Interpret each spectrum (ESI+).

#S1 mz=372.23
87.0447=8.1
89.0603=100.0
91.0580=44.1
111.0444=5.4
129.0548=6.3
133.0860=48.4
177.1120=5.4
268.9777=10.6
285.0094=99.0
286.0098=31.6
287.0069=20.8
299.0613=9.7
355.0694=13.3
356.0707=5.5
Low-mass fragments fit 111.0444 C6H7O2+, 89.0603 C4H9O2+, 87.0447 C4H7O2+. Possible markers: 89.0603 (polyethylene glycol unit). It comes off at 3.5 min.

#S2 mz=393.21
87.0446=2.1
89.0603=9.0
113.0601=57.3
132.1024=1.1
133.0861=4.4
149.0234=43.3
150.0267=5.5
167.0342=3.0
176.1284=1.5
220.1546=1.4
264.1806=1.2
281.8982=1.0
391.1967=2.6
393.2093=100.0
Low-mass fragments fit 113.0601 C6H9O2+, 89.0603 C4H9O2+. Possible markers: 89.0603 (polyethylene glycol unit). It comes off at 3.6 min.

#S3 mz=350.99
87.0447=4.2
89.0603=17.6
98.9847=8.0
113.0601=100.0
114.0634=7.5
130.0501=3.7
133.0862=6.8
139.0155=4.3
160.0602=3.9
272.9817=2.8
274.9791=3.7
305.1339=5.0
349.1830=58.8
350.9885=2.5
Low-mass fragments fit 113.0601 C6H9O2+, 89.0603 C4H9O2+. Possible markers: 89.0603 (polyethylene glycol unit). It comes off at 3.5 min.

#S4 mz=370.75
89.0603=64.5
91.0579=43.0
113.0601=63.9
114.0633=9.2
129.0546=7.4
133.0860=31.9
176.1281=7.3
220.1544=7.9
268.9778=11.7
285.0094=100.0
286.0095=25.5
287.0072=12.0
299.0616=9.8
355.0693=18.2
Low-mass fragments fit 113.0601 C6H9O2+, 89.0603 C4H9O2+. Possible markers: 89.0603 (polyethylene glycol unit). It comes off at 3.6 min.

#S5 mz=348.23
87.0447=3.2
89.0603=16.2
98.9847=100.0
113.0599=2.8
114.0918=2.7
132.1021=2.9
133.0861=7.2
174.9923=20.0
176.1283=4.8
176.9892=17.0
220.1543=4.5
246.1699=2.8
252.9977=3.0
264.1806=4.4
Low-mass fragments fit 89.0603 C4H9O2+. Possible markers: 89.0603 (polyethylene glycol unit). It comes off at 3.5 min.

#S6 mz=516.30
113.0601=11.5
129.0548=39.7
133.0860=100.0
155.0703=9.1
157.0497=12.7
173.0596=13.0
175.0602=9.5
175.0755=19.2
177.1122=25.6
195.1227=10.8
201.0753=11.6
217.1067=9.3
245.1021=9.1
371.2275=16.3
Low-mass fragments fit 113.0601 C6H9O2+. It comes off at 3.6 min.

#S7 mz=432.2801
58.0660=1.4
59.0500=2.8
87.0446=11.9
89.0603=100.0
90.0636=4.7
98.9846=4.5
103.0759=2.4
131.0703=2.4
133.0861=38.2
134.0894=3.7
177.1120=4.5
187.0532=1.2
Low-mass fragments fit 89.0603 C4H9O2+, 87.0446 C4H7O2+. Possible markers: 89.0603 (polyethylene glycol unit). It comes off at 3.7 min.

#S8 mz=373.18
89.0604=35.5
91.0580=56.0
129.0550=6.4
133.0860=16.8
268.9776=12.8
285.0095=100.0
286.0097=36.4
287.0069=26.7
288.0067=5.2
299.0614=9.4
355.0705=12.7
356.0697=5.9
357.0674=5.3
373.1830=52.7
Low-mass fragments fit 129.0550 C6H9O3+, 89.0604 C4H9O2+. Possible markers: 89.0604 (polyethylene glycol unit). It comes off at 3.7 min.

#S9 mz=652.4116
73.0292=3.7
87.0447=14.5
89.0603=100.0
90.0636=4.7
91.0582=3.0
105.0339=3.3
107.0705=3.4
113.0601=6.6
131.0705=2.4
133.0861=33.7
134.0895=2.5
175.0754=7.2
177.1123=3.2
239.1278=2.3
Low-mass fragments fit 113.0601 C6H9O2+, 89.0603 C4H9O2+, 87.0447 C4H7O2+. Possible markers: 89.0603 (polyethylene glycol unit). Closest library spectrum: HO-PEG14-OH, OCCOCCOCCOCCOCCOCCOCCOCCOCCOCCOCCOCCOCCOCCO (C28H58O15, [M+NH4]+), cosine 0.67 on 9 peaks; too weak to name it. It comes off at 3.7 min.

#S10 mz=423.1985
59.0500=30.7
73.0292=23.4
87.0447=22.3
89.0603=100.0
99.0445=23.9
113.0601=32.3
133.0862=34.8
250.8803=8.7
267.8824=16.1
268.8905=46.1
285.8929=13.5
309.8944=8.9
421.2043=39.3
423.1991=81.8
Low-mass fragments fit 113.0601 C6H9O2+, 99.0445 C5H7O2+, 89.0603 C4H9O2+, 87.0447 C4H7O2+, 73.0292 C3H5O2+, 59.0500 C3H7O+. Possible markers: 89.0603 (polyethylene glycol unit). It comes off at 3.6 min.

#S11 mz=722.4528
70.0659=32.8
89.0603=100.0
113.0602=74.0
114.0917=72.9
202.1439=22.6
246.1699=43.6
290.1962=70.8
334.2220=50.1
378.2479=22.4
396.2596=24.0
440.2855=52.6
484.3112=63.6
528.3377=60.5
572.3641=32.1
Low-mass fragments fit 114.0917 C6H12NO+, 113.0602 C6H9O2+, 89.0603 C4H9O2+, 70.0659 C4H8N+. Possible markers: 89.0603 (polyethylene glycol unit), 70.0659 (proline immonium). It comes off at 3.5 min.

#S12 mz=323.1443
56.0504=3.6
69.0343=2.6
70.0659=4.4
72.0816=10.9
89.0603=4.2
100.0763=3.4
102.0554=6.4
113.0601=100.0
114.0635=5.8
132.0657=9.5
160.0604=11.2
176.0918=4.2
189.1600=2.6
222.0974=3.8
Low-mass fragments fit 132.0657 C5H10NO3+, 113.0601 C6H9O2+, 102.0554 C4H8NO2+, 72.0816 C4H10N+. It comes off at 3.5 min.

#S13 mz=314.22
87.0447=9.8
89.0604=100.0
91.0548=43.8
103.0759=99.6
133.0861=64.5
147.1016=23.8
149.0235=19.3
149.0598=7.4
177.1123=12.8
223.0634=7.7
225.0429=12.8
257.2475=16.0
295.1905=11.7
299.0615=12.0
Low-mass fragments fit 103.0759 C5H11O2+, 91.0548 C7H7+, 89.0604 C4H9O2+, 87.0447 C4H7O2+. Possible markers: 91.0548 (benzyl or tropylium), 89.0604 (polyethylene glycol unit). It comes off at 3.6 min.

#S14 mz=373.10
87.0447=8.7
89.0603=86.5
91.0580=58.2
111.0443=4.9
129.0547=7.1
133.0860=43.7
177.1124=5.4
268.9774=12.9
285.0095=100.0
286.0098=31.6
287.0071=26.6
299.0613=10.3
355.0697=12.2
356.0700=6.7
Low-mass fragments fit 89.0603 C4H9O2+, 87.0447 C4H7O2+. Possible markers: 89.0603 (polyethylene glycol unit). It comes off at 3.5 min.

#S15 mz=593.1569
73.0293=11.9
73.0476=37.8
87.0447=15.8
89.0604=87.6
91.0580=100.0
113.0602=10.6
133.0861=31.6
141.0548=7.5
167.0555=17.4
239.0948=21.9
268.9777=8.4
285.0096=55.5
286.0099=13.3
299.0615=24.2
Low-mass fragments fit 113.0602 C6H9O2+, 89.0604 C4H9O2+, 87.0447 C4H7O2+, 73.0293 C3H5O2+. Possible markers: 89.0604 (polyethylene glycol unit). It comes off at 3.7 min.

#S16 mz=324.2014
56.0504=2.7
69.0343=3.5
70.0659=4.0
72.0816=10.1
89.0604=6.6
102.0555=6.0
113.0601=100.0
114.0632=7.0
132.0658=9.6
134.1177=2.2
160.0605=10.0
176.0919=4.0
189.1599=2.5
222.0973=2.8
Low-mass fragments fit 132.0658 C5H10NO3+, 113.0601 C6H9O2+, 102.0555 C4H8NO2+, 89.0604 C4H9O2+, 72.0816 C4H10N+. It comes off at 3.6 min.

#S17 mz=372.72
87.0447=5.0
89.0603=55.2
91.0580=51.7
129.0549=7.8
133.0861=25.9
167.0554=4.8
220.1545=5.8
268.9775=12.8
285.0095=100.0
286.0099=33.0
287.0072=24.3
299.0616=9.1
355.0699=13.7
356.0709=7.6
Low-mass fragments fit 129.0549 C6H9O3+, 89.0603 C4H9O2+. Possible markers: 89.0603 (polyethylene glycol unit). It comes off at 3.7 min.

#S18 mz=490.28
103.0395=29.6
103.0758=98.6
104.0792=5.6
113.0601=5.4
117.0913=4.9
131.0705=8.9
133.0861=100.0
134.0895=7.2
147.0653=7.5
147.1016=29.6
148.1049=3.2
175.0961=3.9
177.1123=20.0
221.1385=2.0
Low-mass fragments fit 113.0601 C6H9O2+, 103.0758 C5H11O2+, 103.0395 C4H7O3+. It comes off at 3.6 min.

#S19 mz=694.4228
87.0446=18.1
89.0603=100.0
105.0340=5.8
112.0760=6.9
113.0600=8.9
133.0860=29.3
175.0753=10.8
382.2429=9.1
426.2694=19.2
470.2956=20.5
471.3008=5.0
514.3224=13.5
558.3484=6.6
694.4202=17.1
Low-mass fragments fit 113.0600 C6H9O2+, 112.0760 C6H10NO+, 89.0603 C4H9O2+, 87.0446 C4H7O2+. Possible markers: 89.0603 (polyethylene glycol unit). It comes off at 3.7 min.

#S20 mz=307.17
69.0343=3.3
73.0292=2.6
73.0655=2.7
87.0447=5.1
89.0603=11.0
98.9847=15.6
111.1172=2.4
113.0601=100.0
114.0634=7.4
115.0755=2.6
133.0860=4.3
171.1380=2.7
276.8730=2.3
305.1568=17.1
Low-mass fragments fit 113.0601 C6H9O2+, 89.0603 C4H9O2+, 87.0447 C4H7O2+. It comes off at 3.5 min.

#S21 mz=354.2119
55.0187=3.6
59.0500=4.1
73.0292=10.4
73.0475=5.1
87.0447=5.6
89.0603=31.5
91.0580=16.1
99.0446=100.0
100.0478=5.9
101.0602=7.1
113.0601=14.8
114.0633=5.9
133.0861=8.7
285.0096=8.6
Low-mass fragments fit 113.0601 C6H9O2+, 101.0602 C5H9O2+, 99.0446 C5H7O2+, 89.0603 C4H9O2+, 87.0447 C4H7O2+, 73.0292 C3H5O2+. Possible markers: 89.0603 (polyethylene glycol unit). It comes off at 3.7 min.

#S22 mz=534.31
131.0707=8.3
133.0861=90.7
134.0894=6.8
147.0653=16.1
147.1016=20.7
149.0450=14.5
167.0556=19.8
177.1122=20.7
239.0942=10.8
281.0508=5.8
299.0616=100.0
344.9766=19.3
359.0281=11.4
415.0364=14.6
Reads as siloxane background ion. It comes off at 3.6 min.

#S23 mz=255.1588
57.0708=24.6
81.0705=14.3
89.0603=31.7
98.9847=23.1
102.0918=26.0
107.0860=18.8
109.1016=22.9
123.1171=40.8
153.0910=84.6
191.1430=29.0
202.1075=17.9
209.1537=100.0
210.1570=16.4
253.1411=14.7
Low-mass fragments fit 123.1171 C9H15+, 109.1016 C8H13+, 107.0860 C8H11+, 102.0918 C5H12NO+, 89.0603 C4H9O2+, 81.0705 C6H9+, 57.0708 C4H9+. Possible markers: 89.0603 (polyethylene glycol unit). It comes off at 3.7 min.

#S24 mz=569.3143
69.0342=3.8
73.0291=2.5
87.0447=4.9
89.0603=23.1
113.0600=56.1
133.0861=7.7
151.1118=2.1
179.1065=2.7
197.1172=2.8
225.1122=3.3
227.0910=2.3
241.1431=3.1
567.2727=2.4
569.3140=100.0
Low-mass fragments fit 113.0600 C6H9O2+, 89.0603 C4H9O2+, 87.0447 C4H7O2+, 69.0342 C4H5O+. Possible markers: 89.0603 (polyethylene glycol unit). It comes off at 3.5 min.

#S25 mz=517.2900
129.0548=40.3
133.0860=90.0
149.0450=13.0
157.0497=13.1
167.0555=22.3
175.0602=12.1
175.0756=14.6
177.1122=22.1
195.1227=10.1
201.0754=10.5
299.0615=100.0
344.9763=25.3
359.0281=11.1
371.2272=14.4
Reads as siloxane background ion. It comes off at 3.7 min.

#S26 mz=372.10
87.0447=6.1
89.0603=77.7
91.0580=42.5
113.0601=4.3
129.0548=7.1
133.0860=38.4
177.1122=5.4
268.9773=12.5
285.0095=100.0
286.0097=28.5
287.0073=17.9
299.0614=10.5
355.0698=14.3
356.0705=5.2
Low-mass fragments fit 89.0603 C4H9O2+, 87.0447 C4H7O2+. Possible markers: 89.0603 (polyethylene glycol unit). It comes off at 3.5 min.

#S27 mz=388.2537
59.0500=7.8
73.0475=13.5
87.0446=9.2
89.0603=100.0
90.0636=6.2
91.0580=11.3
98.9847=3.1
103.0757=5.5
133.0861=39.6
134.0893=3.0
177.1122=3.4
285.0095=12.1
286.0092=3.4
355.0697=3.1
Low-mass fragments fit 103.0757 C5H11O2+, 89.0603 C4H9O2+, 87.0446 C4H7O2+, 59.0500 C3H7O+. Possible markers: 89.0603 (polyethylene glycol unit). It comes off at 3.7 min.

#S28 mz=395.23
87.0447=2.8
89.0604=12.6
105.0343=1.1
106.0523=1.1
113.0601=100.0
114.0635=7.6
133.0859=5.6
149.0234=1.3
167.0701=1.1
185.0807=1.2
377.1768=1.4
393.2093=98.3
Low-mass fragments fit 113.0601 C6H9O2+, 89.0604 C4H9O2+. It comes off at 3.6 min.

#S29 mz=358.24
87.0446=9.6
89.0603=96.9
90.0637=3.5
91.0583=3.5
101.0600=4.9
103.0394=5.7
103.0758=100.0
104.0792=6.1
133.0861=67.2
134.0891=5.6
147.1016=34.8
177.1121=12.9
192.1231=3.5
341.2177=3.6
Low-mass fragments fit 103.0758 C5H11O2+, 103.0394 C4H7O3+, 89.0603 C4H9O2+, 87.0446 C4H7O2+. Possible markers: 89.0603 (polyethylene glycol unit). It comes off at 3.7 min.

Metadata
Organism: Theonella swinhoei
MS platform: Q Exactive
Preparation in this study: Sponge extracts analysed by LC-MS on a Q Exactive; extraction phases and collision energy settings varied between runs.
Study: Theonella swinhoei (white chemotype)
